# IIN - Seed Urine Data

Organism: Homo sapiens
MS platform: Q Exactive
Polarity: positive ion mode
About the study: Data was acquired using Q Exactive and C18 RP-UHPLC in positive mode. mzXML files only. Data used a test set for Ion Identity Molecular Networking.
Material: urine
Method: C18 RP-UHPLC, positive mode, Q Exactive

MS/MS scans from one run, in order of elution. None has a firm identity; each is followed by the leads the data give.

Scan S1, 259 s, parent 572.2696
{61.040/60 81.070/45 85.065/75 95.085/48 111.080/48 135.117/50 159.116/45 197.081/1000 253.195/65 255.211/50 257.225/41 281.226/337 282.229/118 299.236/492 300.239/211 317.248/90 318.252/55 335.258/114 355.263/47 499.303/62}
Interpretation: Tentative composition C27H42NO12+. This scan alone may not settle the call. Estimated probability 0.74.
Assigned peaks: m/z 81.070 C6H9+ | m/z 85.065 C5H9O+ | m/z 95.085 C7H11+ | m/z 111.080 C7H11O+ | m/z 135.117 C10H15+ | m/z 159.116 C12H15+ | m/z 197.081 C10H13O4+ | m/z 253.195 C19H25+ | m/z 255.211 C19H27+ | m/z 257.225 C19H29+ | m/z 281.226 C21H29+ | m/z 299.236 C21H31O+ | m/z 317.248 C21H33O2+ | m/z 335.258 C21H35O3+ | m/z 355.263 C24H35O2+

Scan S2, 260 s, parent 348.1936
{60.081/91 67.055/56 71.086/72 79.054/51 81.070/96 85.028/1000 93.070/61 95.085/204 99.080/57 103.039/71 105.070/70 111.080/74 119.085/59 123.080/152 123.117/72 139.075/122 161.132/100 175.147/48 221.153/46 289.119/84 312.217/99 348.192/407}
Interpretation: Tentative composition C18H26N3O4+. Estimated probability 0.65.
Assigned peaks: m/z 60.081 C3H10N+ | m/z 67.055 C5H7+ | m/z 71.086 C5H11+ | m/z 79.054 C6H7+ | m/z 81.070 C6H9+ | m/z 85.028 C4H5O2+ | m/z 93.070 C7H9+ | m/z 95.085 C7H11+ | m/z 99.080 C6H11O+ | m/z 103.039 C4H7O3+ | m/z 105.070 C8H9+ | m/z 111.080 C7H11O+ | m/z 119.085 C9H11+ | m/z 123.080 C8H11O+ | m/z 123.117 C9H15+ | m/z 139.075 C8H11O2+ | m/z 161.132 C12H17+ | m/z 175.147 C13H19+ | m/z 289.119 C15H17N2O4+ | m/z 348.192 precursor

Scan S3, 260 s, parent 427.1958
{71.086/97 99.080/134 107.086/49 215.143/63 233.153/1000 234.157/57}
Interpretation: Likely formula C21H30O9 ([M+H]+, ion C21H31O9+). Estimated probability 0.73.
Assigned peaks: m/z 71.086 C5H11+ | m/z 99.080 C6H11O+ | m/z 107.086 C8H11+ | m/z 215.143 C15H19O+ | m/z 233.153 C15H21O2+

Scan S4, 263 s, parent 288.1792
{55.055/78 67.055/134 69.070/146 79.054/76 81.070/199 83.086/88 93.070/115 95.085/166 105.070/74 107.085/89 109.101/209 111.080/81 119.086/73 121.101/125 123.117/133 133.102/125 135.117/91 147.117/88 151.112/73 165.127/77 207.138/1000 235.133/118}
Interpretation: Tentative composition C14H26NO5+. Estimated probability 0.63.
Assigned peaks: m/z 55.055 C4H7+ | m/z 67.055 C5H7+ | m/z 69.070 C5H9+ | m/z 79.054 C6H7+ | m/z 81.070 C6H9+ | m/z 83.086 C6H11+ | m/z 93.070 C7H9+ | m/z 95.085 C7H11+ | m/z 105.070 C8H9+ | m/z 107.085 C8H11+ | m/z 109.101 C8H13+ | m/z 111.080 C7H11O+ | m/z 119.086 C9H11+ | m/z 121.101 C9H13+ | m/z 123.117 C9H15+ | m/z 133.102 C10H13+ | m/z 135.117 C10H15+ | m/z 147.117 C11H15+ | m/z 151.112 C10H15O+ | m/z 165.127 C11H17O+ | m/z 207.138 C13H19O2+ | m/z 235.133 C14H19O3+

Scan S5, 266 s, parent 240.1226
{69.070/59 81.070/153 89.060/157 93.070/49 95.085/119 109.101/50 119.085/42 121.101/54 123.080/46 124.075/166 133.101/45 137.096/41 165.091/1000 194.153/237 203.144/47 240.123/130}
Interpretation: Likely formula C12H17NO4 ([M+H]+, ion C12H18NO4+). Estimated probability 0.82.
Assigned peaks: m/z 69.070 C5H9+ | m/z 81.070 C6H9+ | m/z 89.060 C4H9O2+ | m/z 93.070 C7H9+ | m/z 95.085 C7H11+ | m/z 109.101 C8H13+ | m/z 119.085 C9H11+ | m/z 121.101 C9H13+ | m/z 123.080 C8H11O+ | m/z 124.075 C7H10NO+ | m/z 133.101 C10H13+ | m/z 137.096 C9H13O+ | m/z 165.091 C10H13O2+ | m/z 240.123 precursor

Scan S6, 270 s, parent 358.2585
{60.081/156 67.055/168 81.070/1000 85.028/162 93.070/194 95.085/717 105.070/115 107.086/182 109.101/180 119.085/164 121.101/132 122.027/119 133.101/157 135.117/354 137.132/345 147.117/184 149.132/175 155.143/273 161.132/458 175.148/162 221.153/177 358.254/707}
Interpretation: Tentative formulas, best first: C19H36NO5+ (92% of fragment height). Under C19H36NO5+: fragment formulas: 175.148 C13H19+, 161.132 C12H17+, 155.143 C10H19O+, 149.132 C11H17+, 147.117 C11H15+, 137.132 C10H17+, 135.117 C10H15+, 133.101 C10H13+, 121.101 C9H13+, 119.085 C9H11+, 109.101 C8H13+, 107.086 C8H11+, 105.070 C8H9+, 95.085 C7H11+, 93.070 C7H9+, 85.028 C4H5O2+, 81.070 C6H9+, 67.055 C5H7+, 60.081 C3H10N+.

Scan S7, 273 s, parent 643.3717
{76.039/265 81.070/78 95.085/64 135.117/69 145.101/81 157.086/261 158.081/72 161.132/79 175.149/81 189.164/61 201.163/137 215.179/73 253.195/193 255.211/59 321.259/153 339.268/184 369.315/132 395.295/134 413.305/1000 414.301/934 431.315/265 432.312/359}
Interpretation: By mass alone: 161.132 C12H17+, 157.086 C8H13O3+, 145.101 C11H13+, 135.117 C10H15+, 95.085 C7H11+, 81.070 C6H9+, 76.039 C2H6NO2+.

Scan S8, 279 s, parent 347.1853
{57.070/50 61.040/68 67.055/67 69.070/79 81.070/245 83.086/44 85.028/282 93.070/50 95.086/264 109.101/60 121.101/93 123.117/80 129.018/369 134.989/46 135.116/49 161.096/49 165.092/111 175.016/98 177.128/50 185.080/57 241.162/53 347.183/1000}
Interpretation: Tentative composition C20H27O5+. Estimated probability 0.86.
Assigned peaks: m/z 57.070 C4H9+ | m/z 67.055 C5H7+ | m/z 69.070 C5H9+ | m/z 81.070 C6H9+ | m/z 83.086 C6H11+ | m/z 85.028 C4H5O2+ | m/z 93.070 C7H9+ | m/z 95.086 C7H11+ | m/z 109.101 C8H13+ | m/z 121.101 C9H13+ | m/z 123.117 C9H15+ | m/z 129.018 C5H5O4+ | m/z 135.116 C10H15+ | m/z 161.096 C11H13O+ | m/z 165.092 C10H13O2+ | m/z 177.128 C12H17O+ | m/z 185.080 C9H13O4+ | m/z 347.183 precursor
